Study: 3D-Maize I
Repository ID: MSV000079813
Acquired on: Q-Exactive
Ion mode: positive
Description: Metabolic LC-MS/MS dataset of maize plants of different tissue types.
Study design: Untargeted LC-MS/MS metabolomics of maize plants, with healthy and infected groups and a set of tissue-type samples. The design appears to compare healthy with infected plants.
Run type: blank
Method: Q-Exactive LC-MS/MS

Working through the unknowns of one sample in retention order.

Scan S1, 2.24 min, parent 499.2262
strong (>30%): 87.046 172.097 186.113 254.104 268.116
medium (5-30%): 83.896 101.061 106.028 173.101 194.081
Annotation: Candidate ion formulas, none certain: C27H35N2O5S+ 0.51; C21H36N2NaO10+ 0.29. If C27H35N2O5S+: fragments: 268.116 C17H18NS+, 254.104 C12H16NO5+, 194.081 C10H12NO3+, 186.113 C9H16NO3+, 172.097 C8H14NO3+, 101.061 C5H9O2+.

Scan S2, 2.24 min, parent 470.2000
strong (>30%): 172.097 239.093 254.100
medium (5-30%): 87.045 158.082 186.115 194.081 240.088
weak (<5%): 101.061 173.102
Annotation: Low-mass fragments fit 158.082 C7H12NO3+, 87.045 C4H7O2+.

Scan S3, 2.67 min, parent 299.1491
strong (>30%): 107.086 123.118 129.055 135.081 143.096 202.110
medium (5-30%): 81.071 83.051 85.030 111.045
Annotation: Ion C15H23O6+, likely [M+H]+ of C15H22O6; structure open. This scan alone may not settle the call. Estimated probability 0.91.
Assigned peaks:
  107.086 C8H11+
  111.045 C6H7O2+
  129.055 C6H9O3+
  135.081 C9H11O+
Structure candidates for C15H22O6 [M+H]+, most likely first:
  Cc1ccc(C2OCC(O)C(C(O)C(O)CO)O2)cc1C (0.16)
  Cc1ccc(C2OC(CO)C(O)C(C(O)CO)O2)cc1C (0.08)
  Cc1ccc(C2OCC(O)C(C(O)C(O)CO)O2)c(C)c1 (0.05)
  not listed (0.71)

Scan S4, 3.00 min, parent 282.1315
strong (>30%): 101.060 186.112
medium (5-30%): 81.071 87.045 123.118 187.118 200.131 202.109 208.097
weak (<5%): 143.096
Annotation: Best ion formula, uncertain: C12H21NNaO5+. Another ion of the same compound would help confirm this. Estimated probability 0.88.
Assigned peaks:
  81.071 C6H9+
  87.045 C4H7O2+
  101.060 C5H9O2+
  123.118 C9H15+
  186.112 C9H16NO3+ (loss of C3H5NaO2)
  202.109 C9H16NO4+ (loss of C3H5NaO)
  208.097 C11H14NO3+ (loss of CH7NaO2)

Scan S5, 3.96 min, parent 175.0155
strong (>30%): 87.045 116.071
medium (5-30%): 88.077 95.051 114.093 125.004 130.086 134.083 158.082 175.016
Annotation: Low-mass fragments fit 87.045 C4H7O2+.

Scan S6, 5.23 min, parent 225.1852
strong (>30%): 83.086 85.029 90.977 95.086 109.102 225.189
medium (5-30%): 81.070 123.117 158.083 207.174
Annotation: Best ion formula, uncertain: C14H25O2+. Estimated probability 0.81.
Assigned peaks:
  81.070 C6H9+
  83.086 C6H11+
  85.029 C4H5O2+
  95.086 C7H11+
  109.102 C8H13+
  123.117 C9H15+
  207.174 C14H23O+ (loss of H2O)

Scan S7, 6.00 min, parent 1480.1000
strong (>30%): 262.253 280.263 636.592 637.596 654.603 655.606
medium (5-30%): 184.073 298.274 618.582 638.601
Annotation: No confident match or formula.

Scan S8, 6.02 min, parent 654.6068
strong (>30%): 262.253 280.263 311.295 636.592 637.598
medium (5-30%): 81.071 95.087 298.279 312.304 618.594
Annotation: Ion C40H80NO5+, likely [M+H]+ of C40H79NO5; structure open. Likely class: Sphingolipids. Estimated probability 0.96.
Assigned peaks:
  262.253 C18H32N+
  280.263 C18H34NO+
  311.295 C20H39O2+
  636.592 C40H78NO4+ (loss of H2O)

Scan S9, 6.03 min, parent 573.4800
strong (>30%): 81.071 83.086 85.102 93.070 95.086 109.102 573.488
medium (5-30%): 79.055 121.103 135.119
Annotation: Low-mass fragments fit 109.102 C8H13+, 95.086 C7H11+, 93.070 C7H9+, 85.102 C6H13+, 83.086 C6H11+, 81.071 C6H9+, 79.055 C6H7+.

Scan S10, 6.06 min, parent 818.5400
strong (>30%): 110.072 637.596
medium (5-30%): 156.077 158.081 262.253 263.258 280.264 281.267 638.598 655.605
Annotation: Low-mass fragments fit 156.077 C6H10N3O2+, 110.072 C5H8N3+. Possible markers: 110.072 (histidine immonium).

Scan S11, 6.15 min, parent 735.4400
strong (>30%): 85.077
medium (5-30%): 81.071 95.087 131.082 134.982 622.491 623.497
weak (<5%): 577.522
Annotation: Low-mass fragments fit 131.082 C5H11N2O2+, 85.077 C4H9N2+.

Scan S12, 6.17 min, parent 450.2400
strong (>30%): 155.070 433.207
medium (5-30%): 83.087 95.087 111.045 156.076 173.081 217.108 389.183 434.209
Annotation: Low-mass fragments fit 111.045 C6H7O2+.

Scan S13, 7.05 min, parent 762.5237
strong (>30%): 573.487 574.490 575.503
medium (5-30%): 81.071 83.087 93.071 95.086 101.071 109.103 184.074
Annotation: Best ion formula, uncertain: C38H78NNaO10P+. Another ion of the same compound would help confirm this. Estimated probability 0.51.
Assigned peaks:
  81.071 C6H9+
  95.086 C7H11+
  575.503 C35H68NaO4+

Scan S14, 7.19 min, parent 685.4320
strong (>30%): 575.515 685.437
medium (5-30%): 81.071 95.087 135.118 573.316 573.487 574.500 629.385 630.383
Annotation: Best ion formula, uncertain: C42H63NaO4P+. Another ion of the same compound would help confirm this.
